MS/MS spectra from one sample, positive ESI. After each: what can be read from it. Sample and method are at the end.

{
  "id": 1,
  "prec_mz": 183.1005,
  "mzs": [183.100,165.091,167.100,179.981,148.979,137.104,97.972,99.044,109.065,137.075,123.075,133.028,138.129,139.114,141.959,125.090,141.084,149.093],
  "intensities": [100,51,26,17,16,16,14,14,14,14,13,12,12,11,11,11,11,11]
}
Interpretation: Tentative composition C10H15O3+. It comes off at 112 s.

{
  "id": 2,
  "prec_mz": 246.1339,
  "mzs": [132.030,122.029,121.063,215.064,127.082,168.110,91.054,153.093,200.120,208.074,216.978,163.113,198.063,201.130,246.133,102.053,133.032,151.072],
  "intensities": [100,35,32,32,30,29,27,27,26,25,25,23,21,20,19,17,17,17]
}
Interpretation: Tentative composition C11H20NO5+. This scan alone may not settle the call. Some main peaks are unassigned, so the spectrum may be mixed. It comes off at 127 s.

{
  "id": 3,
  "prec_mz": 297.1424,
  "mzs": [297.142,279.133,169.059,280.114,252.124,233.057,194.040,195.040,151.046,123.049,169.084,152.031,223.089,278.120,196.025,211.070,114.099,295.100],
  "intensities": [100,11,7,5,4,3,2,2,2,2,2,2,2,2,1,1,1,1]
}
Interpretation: Tentative composition C12H22N2NaO5+. This scan alone may not settle the call. (p = 0.84). It comes off at 115 s.
Peak formulas, by exact mass: 297.142: C12H22N2NaO5+ precursor; 280.114: C12H19NNaO5+ (loss of NH3); 279.133: C12H20N2NaO4+ (loss of H2O); 169.059: C5H10N2NaO3+; 152.031: C5H7NNaO3+

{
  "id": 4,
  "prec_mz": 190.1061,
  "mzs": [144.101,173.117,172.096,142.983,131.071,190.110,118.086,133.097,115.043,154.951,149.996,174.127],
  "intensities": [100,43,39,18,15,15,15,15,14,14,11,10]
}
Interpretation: Tentative composition C8H16NO4+. (p = 0.76). It comes off at 121 s.
Peak formulas, by exact mass: 190.110: C8H16NO4+ precursor; 172.096: C8H14NO3+ (loss of H2O); 144.101: C7H14NO2+ (loss of CH2O2); 131.071: C6H11O3+ (loss of C2H5NO); 118.086: C5H12NO2+ (loss of C3H4O2)

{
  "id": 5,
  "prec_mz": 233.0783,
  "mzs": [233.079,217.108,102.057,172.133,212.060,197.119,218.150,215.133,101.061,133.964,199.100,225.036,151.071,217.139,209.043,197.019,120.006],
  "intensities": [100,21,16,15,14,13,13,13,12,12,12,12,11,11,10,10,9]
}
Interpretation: Tentative composition C11H14NaO4+. Another ion of the same compound would help confirm this. Some main peaks are unassigned, so the spectrum may be mixed. It comes off at 108 s.

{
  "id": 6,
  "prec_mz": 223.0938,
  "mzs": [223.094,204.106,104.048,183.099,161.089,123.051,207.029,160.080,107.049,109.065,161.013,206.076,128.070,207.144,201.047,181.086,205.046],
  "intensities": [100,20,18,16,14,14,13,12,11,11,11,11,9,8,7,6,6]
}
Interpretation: Composition C10H16NaO4+; not identified further. Another ion of the same compound would help confirm this. It comes off at 113 s.

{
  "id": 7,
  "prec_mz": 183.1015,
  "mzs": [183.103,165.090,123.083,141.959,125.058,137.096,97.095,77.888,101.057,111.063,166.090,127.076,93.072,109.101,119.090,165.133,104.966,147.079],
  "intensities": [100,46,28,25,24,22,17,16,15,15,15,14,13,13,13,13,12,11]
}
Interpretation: C10H15O3+; most likely C10H14O3 as [M+H]+. No structure assigned. It comes off at 119 s.

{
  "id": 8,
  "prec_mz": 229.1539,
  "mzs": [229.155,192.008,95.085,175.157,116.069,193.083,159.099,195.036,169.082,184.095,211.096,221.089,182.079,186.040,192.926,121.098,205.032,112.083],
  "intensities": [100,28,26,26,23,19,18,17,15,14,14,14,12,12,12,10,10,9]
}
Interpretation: Tentative composition C11H21N2O3+. This scan alone may not settle the call. It comes off at 108 s.

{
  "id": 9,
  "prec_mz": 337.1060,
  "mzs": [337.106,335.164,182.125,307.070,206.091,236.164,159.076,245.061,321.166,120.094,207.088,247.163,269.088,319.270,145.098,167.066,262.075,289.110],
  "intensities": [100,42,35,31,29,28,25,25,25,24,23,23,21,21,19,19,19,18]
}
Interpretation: Tentative composition C18H18NaO5+. Another ion of the same compound would help confirm this. Some main peaks are unassigned, so the spectrum may be mixed. It comes off at 123 s.

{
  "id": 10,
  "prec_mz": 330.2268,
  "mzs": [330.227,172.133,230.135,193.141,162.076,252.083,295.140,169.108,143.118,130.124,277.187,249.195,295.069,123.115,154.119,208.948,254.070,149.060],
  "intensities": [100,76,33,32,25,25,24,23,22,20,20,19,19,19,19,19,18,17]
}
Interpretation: Tentative composition C17H32NO5+. This scan alone may not settle the call. It comes off at 146 s.

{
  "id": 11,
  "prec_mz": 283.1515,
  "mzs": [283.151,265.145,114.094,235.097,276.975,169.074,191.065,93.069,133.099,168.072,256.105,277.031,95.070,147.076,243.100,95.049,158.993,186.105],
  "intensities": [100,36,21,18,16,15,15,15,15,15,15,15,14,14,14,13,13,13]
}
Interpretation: Tentative composition C15H23O5+. This scan alone may not settle the call. It comes off at 147 s.

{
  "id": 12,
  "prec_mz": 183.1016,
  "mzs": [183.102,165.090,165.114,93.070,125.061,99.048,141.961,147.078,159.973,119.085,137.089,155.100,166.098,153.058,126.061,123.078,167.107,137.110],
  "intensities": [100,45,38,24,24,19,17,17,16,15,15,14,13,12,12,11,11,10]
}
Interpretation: C10H15O3+; most likely C10H14O3 as [M+H]+. No structure assigned. It comes off at 120 s.

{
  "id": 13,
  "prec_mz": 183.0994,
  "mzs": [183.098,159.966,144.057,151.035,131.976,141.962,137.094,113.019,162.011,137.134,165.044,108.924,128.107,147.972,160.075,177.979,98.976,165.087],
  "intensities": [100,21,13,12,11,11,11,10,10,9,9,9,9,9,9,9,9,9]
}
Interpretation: Losses from the precursor: CH2O2 to 137.094. It comes off at 105 s.

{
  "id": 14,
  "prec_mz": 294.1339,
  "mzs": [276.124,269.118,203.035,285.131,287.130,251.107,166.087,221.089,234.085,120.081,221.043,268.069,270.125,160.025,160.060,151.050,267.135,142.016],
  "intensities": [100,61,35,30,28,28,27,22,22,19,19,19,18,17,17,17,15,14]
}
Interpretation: Tentative composition C15H20NO5+. This scan alone may not settle the call. Some main peaks are unassigned, so the spectrum may be mixed. It comes off at 117 s.

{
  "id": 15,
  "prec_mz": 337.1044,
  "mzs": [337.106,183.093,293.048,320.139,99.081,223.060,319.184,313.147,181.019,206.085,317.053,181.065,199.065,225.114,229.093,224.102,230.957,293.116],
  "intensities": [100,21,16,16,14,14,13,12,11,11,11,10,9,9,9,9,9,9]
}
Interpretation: Composition C18H18NaO5+; not identified further. Another ion of the same compound would help confirm this. It comes off at 91 s.

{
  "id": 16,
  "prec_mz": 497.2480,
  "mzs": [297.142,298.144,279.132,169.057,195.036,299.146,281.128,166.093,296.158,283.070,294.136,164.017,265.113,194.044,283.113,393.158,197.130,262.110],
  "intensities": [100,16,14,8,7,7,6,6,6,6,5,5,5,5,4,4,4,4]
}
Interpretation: Candidate ion formulas, none certain: C28H37N2O4S+, score 0.10. It comes off at 120 s.

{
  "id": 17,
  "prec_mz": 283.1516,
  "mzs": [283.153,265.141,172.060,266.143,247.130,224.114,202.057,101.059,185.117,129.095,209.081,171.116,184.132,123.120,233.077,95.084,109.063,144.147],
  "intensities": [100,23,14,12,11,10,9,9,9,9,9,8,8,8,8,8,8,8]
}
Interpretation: Tentative composition C15H23O5+. This scan alone may not settle the call. It comes off at 151 s.

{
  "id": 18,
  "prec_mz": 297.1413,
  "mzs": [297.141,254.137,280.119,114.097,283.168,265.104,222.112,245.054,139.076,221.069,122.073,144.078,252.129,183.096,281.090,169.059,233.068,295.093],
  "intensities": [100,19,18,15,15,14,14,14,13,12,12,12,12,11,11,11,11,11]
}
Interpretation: Tentative composition C12H22N2NaO5+. This scan alone may not settle the call. It comes off at 123 s.

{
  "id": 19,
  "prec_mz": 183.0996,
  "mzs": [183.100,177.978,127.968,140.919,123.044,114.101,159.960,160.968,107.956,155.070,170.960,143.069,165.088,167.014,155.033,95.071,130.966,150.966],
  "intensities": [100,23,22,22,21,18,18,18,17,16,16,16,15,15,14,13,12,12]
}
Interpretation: Tentative composition C10H15O3+. This scan alone may not settle the call. It comes off at 99 s.

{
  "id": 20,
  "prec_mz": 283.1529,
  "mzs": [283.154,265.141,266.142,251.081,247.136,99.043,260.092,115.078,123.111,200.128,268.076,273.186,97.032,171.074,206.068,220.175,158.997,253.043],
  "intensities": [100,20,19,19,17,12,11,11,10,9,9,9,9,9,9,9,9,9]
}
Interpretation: Tentative composition C15H23O5+. This scan alone may not settle the call. It comes off at 152 s.

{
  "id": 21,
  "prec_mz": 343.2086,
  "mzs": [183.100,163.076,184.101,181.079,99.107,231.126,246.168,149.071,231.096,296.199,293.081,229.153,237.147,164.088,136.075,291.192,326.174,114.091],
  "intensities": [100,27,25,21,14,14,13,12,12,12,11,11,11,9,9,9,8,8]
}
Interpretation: Composition C16H32NaO6+; not identified further. This scan alone may not settle the call. (p = 0.95). It comes off at 90 s.
Peak formulas, by exact mass: 163.076: C10H11O2+

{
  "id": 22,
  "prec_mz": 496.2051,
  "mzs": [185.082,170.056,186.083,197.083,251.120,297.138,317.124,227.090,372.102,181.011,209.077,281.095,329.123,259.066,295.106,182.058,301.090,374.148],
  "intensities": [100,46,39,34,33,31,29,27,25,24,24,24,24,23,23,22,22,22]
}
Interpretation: Tentative composition C20H34NO13+. This scan alone may not settle the call. (p = 0.89). It comes off at 134 s.
Peak formulas, by exact mass: 374.148: C16H24NO9+; 329.123: C15H21O8+; 317.124: C14H21O8+; 301.090: C13H17O8+; 295.106: C11H19O9+; 259.066: C7H15O10+; 227.090: C11H15O5+; 185.082: C9H13O4+; 181.011: C8H5O5+

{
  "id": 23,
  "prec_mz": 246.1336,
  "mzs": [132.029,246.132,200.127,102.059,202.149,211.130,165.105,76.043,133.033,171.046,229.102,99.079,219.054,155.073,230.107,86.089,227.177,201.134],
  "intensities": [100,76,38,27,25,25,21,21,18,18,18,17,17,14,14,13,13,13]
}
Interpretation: Tentative composition C11H20NO5+. This scan alone may not settle the call. It comes off at 125 s.

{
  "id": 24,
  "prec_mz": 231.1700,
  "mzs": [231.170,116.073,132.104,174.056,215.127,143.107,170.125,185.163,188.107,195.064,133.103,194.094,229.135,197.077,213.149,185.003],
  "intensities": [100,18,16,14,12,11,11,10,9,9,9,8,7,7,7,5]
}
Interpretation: Tentative composition C11H23N2O3+. This scan alone may not settle the call. It comes off at 97 s.

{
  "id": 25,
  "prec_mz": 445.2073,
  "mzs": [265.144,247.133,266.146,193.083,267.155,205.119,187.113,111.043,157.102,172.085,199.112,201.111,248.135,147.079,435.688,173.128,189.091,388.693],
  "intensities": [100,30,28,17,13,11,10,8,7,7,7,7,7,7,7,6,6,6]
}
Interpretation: Tentatively dihydrophaseic acid 4-O-glucoside, CC(C=CC1(O)C2(C)COC1(C)CC(OC1OC(CO)C(O)C(O)C1O)C2)=CC(=O)O or a related isomer (C21H32O10, [M+H]+). (p = 0.60). It comes off at 153 s.
Candidates for C21H32O10 [M+H]+, with the chance of each: 0.60 dihydrophaseic acid 4-O-glucoside, CC(C=CC1(O)C2(C)COC1(C)CC(OC1OC(CO)C(O)C(O)C1O)C2)=CC(=O)O; 0.40 none of these
Peak formulas, by exact mass: 265.144: C15H21O4+; 247.133: C15H19O3+; 201.111: C10H17O4+; 199.112: C14H15O+; 189.091: C12H13O2+; 187.113: C13H15O+; 157.102: C12H13+; 147.079: C10H11O+; 111.043: C6H7O2+

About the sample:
Organism: Homo sapiens
MS platform: maXis
Time: Week 8
Material: skin swab, armpit
Clinical group: healthy
Method: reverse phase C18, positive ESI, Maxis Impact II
Study: Lululemon clothes study
